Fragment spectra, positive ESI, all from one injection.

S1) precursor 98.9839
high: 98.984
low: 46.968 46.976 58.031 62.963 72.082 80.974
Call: Ion formula probably H4O4P+. May be an in-source fragment. RT = 28.3 min

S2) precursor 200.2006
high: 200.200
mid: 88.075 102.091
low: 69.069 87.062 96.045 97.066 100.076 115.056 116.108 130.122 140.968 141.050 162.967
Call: C12H26NO+; most likely C12H25NO as [M+H]+. No structure assigned. RT = 28.3 min

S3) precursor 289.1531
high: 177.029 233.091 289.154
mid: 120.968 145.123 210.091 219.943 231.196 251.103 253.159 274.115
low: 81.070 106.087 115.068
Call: [M+Na]+ of C12H27O4P; best candidate, uncertain: Triisobutyl phosphate, CC(C)COP(=O)(OCC(C)C)OCC(C)C. Class: Organic phosphoric acids and derivatives. Confidence 0.54. RT = 28.4 min.
Assigned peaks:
81.070 C6H9+
177.029 C4H11NaO4P+
233.091 C8H19NaO4P+
289.154 precursor
Structure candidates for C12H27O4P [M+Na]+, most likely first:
Triisobutyl phosphate, CC(C)COP(=O)(OCC(C)C)OCC(C)C (0.54)
butan-2-yl bis(2-methylpropyl) phosphate, CCC(C)OP(=O)(OCC(C)C)OCC(C)C (0.04)
other (0.42)

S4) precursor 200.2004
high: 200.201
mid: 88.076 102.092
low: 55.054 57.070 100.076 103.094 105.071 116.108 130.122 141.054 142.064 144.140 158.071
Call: C12H26NO+; most likely C12H25NO as [M+H]+. No structure assigned. Confidence 0.89. RT = 28.4 min.
Assigned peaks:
55.054 C4H7+
57.070 C4H9+
88.076 C4H10NO+
100.076 C5H10NO+
102.092 C5H12NO+
116.108 C6H14NO+
130.122 C7H16NO+
200.201 precursor
Structure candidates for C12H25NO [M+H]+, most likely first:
Dodecanamide, CCCCCCCCCCCC(N)=O (0.46)
other (0.54)

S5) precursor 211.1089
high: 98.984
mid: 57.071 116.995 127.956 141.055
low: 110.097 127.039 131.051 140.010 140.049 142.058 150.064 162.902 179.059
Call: [M+H]+ of C8H19O4P; best candidate, uncertain: Di-n-butyl phosphate, CCCCOP(=O)(O)OCCCC. Class: Organic phosphoric acids and derivatives. Confidence 0.57. RT = 28.4 min.
Assigned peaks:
98.984 H4O4P+
Structure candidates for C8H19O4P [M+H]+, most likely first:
Di-n-butyl phosphate, CCCCOP(=O)(O)OCCCC (0.57)
Octyl dihydrogen phosphate, CCCCCCCCOP(=O)(O)O (0.04)
other (0.39)

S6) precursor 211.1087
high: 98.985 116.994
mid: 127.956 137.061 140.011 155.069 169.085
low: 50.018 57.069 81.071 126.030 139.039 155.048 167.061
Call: [M+H]+ of C8H19O4P; best candidate, uncertain: Di-n-butyl phosphate, CCCCOP(=O)(O)OCCCC. Confidence 0.62. RT = 28.4 min.
Assigned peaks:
81.071 C6H9+
98.985 H4O4P+
Structure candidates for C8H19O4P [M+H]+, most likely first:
Di-n-butyl phosphate, CCCCOP(=O)(O)OCCCC (0.62)
Octyl dihydrogen phosphate, CCCCCCCCOP(=O)(O)O (0.04)
other (0.34)

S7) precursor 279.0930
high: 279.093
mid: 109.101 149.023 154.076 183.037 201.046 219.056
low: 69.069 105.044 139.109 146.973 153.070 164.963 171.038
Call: Ion formula probably C18H16OP+. RT = 28.4 min

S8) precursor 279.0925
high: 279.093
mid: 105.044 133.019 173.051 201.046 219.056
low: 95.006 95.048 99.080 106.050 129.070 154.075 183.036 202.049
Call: Ion formula probably C18H16OP+. RT = 28.4 min

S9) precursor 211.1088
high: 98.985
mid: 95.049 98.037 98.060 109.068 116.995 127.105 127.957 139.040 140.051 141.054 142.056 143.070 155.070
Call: C8H20O4P+; most likely C8H19O4P as [M+H]+. No structure assigned. Class: Organic phosphoric acids and derivatives. Confidence 0.85. RT = 28.5 min.
Assigned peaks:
95.049 C6H7O+
98.985 H4O4P+
Structure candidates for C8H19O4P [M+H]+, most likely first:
Di-n-butyl phosphate, CCCCOP(=O)(O)OCCCC (0.09)
Octyl dihydrogen phosphate, CCCCCCCCOP(=O)(O)O (0.06)
other (0.85)

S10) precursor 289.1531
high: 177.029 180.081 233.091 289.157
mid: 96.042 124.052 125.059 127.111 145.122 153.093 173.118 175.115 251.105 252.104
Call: [M+Na]+ of C12H27O4P; a weak lead is Triisobutyl phosphate, CC(C)COP(=O)(OCC(C)C)OCC(C)C or something close to it. Confidence 0.57. RT = 28.5 min.
Assigned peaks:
127.111 C8H15O+
177.029 C4H11NaO4P+
233.091 C8H19NaO4P+
289.157 precursor
Structure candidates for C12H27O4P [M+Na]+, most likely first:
Triisobutyl phosphate, CC(C)COP(=O)(OCC(C)C)OCC(C)C (0.34)
other (0.66)

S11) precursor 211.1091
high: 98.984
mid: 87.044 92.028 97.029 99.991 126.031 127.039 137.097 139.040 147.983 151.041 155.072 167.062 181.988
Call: Ion formula probably C8H20O4P+. Confidence 0.66. RT = 28.5 min.
Assigned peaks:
98.984 H4O4P+
Structure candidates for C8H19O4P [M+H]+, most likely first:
Di-n-butyl phosphate, CCCCOP(=O)(O)OCCCC (0.32)
other (0.68)

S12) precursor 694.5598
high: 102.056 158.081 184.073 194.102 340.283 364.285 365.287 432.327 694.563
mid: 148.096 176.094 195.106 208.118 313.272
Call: By mass alone: 158.081 C7H12NO3+. No formula scored well. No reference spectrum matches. RT = 28.5 min

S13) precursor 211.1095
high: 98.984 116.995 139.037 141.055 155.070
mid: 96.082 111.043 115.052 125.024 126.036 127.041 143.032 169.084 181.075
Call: Ion formula probably C8H20O4P+. This scan alone may not settle the call. RT = 28.5 min

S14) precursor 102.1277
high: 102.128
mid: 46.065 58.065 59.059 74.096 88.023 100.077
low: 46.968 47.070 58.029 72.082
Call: [M+H]+ of C6H15N; best candidate, uncertain: Triethylamine, CCN(CC)CC. The call may need more than this one scan. Confidence 0.56. RT = 28.5 min.
Assigned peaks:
46.065 C2H8N+
58.065 C3H8N+
72.082 C4H10N+
74.096 C4H12N+
102.128 precursor
Structure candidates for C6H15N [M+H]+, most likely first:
Triethylamine, CCN(CC)CC (0.56)
other (0.44)

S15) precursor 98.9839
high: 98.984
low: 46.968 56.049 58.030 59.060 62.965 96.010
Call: Ion formula probably H4O4P+. May be an in-source fragment. RT = 28.5 min

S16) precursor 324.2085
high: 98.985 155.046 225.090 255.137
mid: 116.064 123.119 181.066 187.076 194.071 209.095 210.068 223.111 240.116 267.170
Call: No formula scored well. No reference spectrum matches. RT = 28.5 min

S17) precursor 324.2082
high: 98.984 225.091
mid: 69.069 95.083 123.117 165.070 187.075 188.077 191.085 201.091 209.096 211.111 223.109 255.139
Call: By mass alone: 123.117 C9H15+. No formula scored well. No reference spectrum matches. RT = 28.6 min

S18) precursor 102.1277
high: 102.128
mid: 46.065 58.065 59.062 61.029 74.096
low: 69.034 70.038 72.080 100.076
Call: [M+H]+ of C6H15N; a weak lead is Triethylamine, CCN(CC)CC or something close to it. Class: Organonitrogen compounds. Confidence 0.50. RT = 28.6 min.
Assigned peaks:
46.065 C2H8N+
58.065 C3H8N+
72.080 C4H10N+
74.096 C4H12N+
102.128 precursor
Structure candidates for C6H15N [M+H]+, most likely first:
Triethylamine, CCN(CC)CC (0.48)
other (0.52)

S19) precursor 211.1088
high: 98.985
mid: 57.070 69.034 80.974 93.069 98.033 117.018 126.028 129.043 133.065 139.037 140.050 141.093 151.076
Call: Ion formula C8H20O4P+; adduct and structure open. RT = 28.6 min

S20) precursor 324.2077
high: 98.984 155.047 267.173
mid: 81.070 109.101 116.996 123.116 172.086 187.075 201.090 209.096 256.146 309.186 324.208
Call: Mass differences fit C5H8 to 256.146. By mass alone: 109.101 C8H13+, 81.070 C6H9+. No formula scored well. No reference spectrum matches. RT = 28.6 min

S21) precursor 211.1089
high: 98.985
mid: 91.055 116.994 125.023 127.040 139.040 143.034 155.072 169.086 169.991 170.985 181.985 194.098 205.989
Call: C8H20O4P+; most likely C8H19O4P as [M+H]+. No structure assigned. RT = 28.7 min

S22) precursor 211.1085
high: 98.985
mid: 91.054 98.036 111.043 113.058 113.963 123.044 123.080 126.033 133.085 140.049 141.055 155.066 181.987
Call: [M+H]+ of C8H19O4P; best candidate, uncertain: Di-n-butyl phosphate, CCCCOP(=O)(O)OCCCC. Class: Organic phosphoric acids and derivatives. Confidence 0.56. RT = 28.7 min.
Assigned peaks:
91.054 C7H7+
98.985 H4O4P+
123.080 C8H11O+
Structure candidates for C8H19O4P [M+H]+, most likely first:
Di-n-butyl phosphate, CCCCOP(=O)(O)OCCCC (0.56)
Octyl dihydrogen phosphate, CCCCCCCCOP(=O)(O)O (0.08)
other (0.36)

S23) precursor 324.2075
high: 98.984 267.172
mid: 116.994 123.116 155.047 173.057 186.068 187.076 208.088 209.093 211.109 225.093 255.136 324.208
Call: By mass alone: 123.116 C9H15+. No formula scored well. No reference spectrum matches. RT = 28.7 min

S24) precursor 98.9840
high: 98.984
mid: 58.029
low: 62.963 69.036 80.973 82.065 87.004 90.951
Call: Ion formula probably H4O4P+. May be an in-source fragment. RT = 28.7 min

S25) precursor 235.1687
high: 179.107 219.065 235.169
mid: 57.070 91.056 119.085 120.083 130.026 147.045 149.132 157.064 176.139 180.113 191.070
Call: Ion formula probably C15H23O2+. RT = 28.7 min

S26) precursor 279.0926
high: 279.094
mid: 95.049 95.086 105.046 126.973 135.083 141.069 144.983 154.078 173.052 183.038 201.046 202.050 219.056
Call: Ion formula C18H16OP+; adduct and structure open. RT = 28.7 min

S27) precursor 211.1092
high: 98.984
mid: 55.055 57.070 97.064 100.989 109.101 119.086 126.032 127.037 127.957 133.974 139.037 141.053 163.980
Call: [M+H]+ of C8H19O4P; best candidate, uncertain: Di-n-butyl phosphate, CCCCOP(=O)(O)OCCCC. Confidence 0.56. RT = 28.7 min.
Assigned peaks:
55.055 C4H7+
57.070 C4H9+
98.984 H4O4P+
109.101 C8H13+
Structure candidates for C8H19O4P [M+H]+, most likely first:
Di-n-butyl phosphate, CCCCOP(=O)(O)OCCCC (0.56)
other (0.44)

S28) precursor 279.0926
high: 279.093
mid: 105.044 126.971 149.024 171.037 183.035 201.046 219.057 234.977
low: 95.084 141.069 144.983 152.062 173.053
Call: [M+H]+ of C18H15OP; best candidate, uncertain: Triphenylphosphine oxide, O=P(c1ccccc1)(c1ccccc1)c1ccccc1. RT = 28.7 min

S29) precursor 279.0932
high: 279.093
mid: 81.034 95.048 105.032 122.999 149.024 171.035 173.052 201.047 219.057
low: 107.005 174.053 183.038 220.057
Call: Ion formula probably C18H16OP+. RT = 28.8 min

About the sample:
Species: Stereospermum acuminatissimum
Study design: Dereplication of iridoid-type compounds in an extract of Stereospermum acuminatissimum using GNPS molecular networking.
Project: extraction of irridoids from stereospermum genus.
